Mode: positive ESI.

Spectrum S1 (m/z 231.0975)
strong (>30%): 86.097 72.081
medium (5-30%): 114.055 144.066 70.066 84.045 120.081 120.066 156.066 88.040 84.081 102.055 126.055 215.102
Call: C9H15N2O5+; most likely C9H14N2O5 as [M+H]+. No structure assigned. Observed at 142 s.
Assigned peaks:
70.066: C4H8N+
72.081: C4H10N+
84.045: C4H6NO+
84.081: C5H10N+
86.097: C5H12N+
88.040: C3H6NO2+
102.055: C4H8NO2+
114.055: C5H8NO2+
120.066: C4H10NO3+
120.081: C8H10N+
126.055: C6H8NO2+
144.066: C6H10NO3+ (C3H5NO2 lost)
156.066: C7H10NO3+ (C2H5NO2 lost)

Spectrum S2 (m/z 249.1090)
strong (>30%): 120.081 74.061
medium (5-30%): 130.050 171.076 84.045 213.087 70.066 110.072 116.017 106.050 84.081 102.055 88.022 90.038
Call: Ion formula probably C9H17N2O6+. This scan alone may not settle the call. Observed at 166 s.
Assigned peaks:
70.066: C4H8N+
74.061: C3H8NO+
84.045: C4H6NO+
84.081: C5H10N+
102.055: C4H8NO2+
106.050: C3H8NO3+
120.081: C8H10N+
130.050: C5H8NO3+
171.076: C7H11N2O3+ (C2H6O3 lost)
213.087: C9H13N2O4+ (2 H2O lost)

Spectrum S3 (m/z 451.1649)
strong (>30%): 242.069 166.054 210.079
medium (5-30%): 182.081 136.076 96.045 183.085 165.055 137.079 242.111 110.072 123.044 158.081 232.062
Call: Candidate ion formulas, none certain: C20H27N4O6S+ (score 0.10, explains 95%). Fragments with one fitting formula: 158.081 C7H12NO3+, 136.076 C8H10NO+, 123.044 C7H7O2+, 110.072 C5H8N3+, 96.045 C5H6NO+. Possible markers: 136.076 (tyrosine immonium). Observed at 123 s.

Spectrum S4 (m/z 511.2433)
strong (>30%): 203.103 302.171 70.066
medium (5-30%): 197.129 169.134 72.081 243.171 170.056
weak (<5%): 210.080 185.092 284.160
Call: Fragments with one fitting formula: 170.056 C6H8N3O3+, 169.134 C9H17N2O+, 72.081 C4H10N+, 70.066 C4H8N+. Possible markers: 70.066 (proline immonium). Observed at 122 s.

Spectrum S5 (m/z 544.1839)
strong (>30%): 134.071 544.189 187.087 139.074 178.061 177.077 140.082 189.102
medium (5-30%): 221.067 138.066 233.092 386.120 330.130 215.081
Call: Fragments with one fitting formula: 140.082 C6H10N3O+, 138.066 C6H8N3O+, 134.071 C7H8N3+. Observed at 169 s.

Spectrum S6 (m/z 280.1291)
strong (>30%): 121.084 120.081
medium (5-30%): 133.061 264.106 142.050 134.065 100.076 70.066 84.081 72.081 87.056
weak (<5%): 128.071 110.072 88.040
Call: Tentatively Phe-Asn, NC(=O)CC(NC(=O)C(N)Cc1ccccc1)C(=O)O or a related isomer (C13H17N3O4, [M+H]+). Likely class: Carboxylic acids and derivatives. Observed at 136 s.
Chance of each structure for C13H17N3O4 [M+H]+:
Phe-Asn, NC(=O)CC(NC(=O)C(N)Cc1ccccc1)C(=O)O: 0.41
not listed: 0.59
Assigned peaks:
70.066: C4H8N+
72.081: C4H10N+
84.081: C5H10N+
87.056: C3H7N2O+
100.076: C5H10NO+
120.081: C8H10N+
133.061: C4H9N2O3+
142.050: C6H8NO3+

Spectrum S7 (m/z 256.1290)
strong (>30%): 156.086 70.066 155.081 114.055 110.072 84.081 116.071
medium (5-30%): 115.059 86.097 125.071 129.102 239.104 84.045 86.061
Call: Ion formula probably C11H18N3O4+. Observed at 137 s.
Assigned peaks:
70.066: C4H8N+
84.045: C4H6NO+
84.081: C5H10N+
86.061: C4H8NO+
86.097: C5H12N+
110.072: C5H8N3+
114.055: C5H8NO2+
116.071: C5H10NO2+
125.071: C6H9N2O+
129.102: C6H13N2O+
155.081: C7H11N2O2+
239.104: C11H15N2O4+ (NH3 lost)

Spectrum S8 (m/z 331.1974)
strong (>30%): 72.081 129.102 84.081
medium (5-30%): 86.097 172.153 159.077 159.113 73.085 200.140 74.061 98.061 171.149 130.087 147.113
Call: Ion formula probably C14H27N4O5+. Observed at 130 s.
Assigned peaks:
72.081: C4H10N+
74.061: C3H8NO+
84.081: C5H10N+
86.097: C5H12N+
98.061: C5H8NO+
129.102: C6H13N2O+
130.087: C6H12NO2+
147.113: C6H15N2O2+
159.077: C6H11N2O3+
159.113: C7H15N2O2+
171.149: C9H19N2O+
200.140: C9H18N3O2+

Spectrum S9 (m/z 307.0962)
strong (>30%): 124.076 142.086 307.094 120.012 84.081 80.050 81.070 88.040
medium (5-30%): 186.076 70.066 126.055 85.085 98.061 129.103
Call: Candidate ion formulas, none certain: C11H19N2O6S+ (score 0.12, explains 92%). Fragments with one fitting formula: 142.086 C7H12NO2+, 129.103 C6H13N2O+, 126.055 C6H8NO2+, 124.076 C7H10NO+, 98.061 C5H8NO+, 88.040 C3H6NO2+, 84.081 C5H10N+, 81.070 C6H9+, 80.050 C5H6N+, 70.066 C4H8N+. Possible markers: 84.081 (lysine or pipecolate immonium), 70.066 (proline immonium). Observed at 143 s.

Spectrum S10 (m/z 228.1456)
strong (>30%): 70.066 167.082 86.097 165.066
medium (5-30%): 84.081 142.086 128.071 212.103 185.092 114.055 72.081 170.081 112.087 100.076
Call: Ion formula probably C9H18N5O2+. The call may need more than this one scan. Observed at 156 s.
Assigned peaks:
70.066: C4H8N+
72.081: C4H10N+
84.081: C5H10N+
86.097: C5H12N+
100.076: C5H10NO+
112.087: C5H10N3+
114.055: C5H8NO2+
128.071: C6H10NO2+
142.086: C7H12NO2+ (C2H6N4 lost)
167.082: C8H11N2O2+ (CH7N3 lost)
170.081: C6H10N4O2+•
185.092: C6H11N5O2+•

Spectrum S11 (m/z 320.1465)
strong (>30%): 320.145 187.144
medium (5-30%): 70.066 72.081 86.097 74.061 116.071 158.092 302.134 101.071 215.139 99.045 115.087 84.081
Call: Fragments with one fitting formula: 158.092 C6H12N3O2+, 116.071 C5H10NO2+, 115.087 C5H11N2O+, 101.071 C4H9N2O+, 99.045 C5H7O2+, 86.097 C5H12N+, 84.081 C5H10N+. Possible markers: 86.097 (leucine or isoleucine immonium), 84.081 (lysine or pipecolate immonium). Observed at 126 s.

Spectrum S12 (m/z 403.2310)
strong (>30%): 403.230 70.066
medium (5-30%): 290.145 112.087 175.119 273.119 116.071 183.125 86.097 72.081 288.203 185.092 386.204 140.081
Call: Tentatively Asp-Arg-Ile, CCC(C)C(NC(=O)C(CCCN=C(N)N)NC(=O)C(N)CC(=O)O)C(=O)O or a related isomer (C16H30N6O6, [M+H]+). Observed at 158 s.
Assigned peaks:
70.066: C4H8N+
72.081: C4H10N+
86.097: C5H12N+
112.087: C5H10N3+
116.071: C5H10NO2+
140.081: C6H10N3O+
175.119: C6H15N4O2+
183.125: C8H15N4O+
185.092: C8H13N2O3+
273.119: C10H17N4O5+
288.203: C12H26N5O3+
290.145: C10H20N5O5+
386.204: C16H28N5O6+ (NH3 lost)
403.230: C16H31N6O6+ (precursor)

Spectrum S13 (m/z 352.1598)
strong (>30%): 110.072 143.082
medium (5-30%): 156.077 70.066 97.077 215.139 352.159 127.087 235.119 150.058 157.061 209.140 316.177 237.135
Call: Ion formula probably C15H22N5O5+. Observed at 127 s.
Chance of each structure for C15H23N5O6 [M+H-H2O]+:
CC(C)C(NC(=O)C(N)CC(=O)O)C(=O)NC(Cc1cnc[nH]1)C(=O)O: 0.20
not listed: 0.80
Assigned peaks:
70.066: C4H8N+
97.077: C5H9N2+
110.072: C5H8N3+
127.087: C6H11N2O+
143.082: C6H11N2O2+
156.077: C6H10N3O2+
157.061: C6H9N2O3+
209.140: C10H17N4O+
215.139: C10H19N2O3+
235.119: C11H15N4O2+
237.135: C11H17N4O2+
352.159: C15H22N5O5+ (precursor)

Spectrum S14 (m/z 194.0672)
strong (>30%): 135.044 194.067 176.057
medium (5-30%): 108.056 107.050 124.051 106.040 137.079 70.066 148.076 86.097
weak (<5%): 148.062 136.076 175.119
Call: C7H8N5O2+; most likely C7H7N5O2 as [M+H]+. No structure assigned. Observed at 159 s.

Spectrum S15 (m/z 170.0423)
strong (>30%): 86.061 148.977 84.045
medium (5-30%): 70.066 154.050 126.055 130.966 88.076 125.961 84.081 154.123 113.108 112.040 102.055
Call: Ion formula probably C5H9NNaO4+. Observed at 129 s.

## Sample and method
Species: Streptomyces clavuligerus
Acquired on: Q Exactive
Study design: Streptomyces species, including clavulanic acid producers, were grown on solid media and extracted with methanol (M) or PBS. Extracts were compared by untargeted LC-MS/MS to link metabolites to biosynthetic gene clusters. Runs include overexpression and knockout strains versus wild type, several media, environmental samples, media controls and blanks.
Sample metadata: extract: methanol; genotype: nocE overexpression
Dataset: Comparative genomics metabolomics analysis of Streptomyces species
Keywords: Clavulanic acid, Streptomyces, Microbial metabolomics
MassIVE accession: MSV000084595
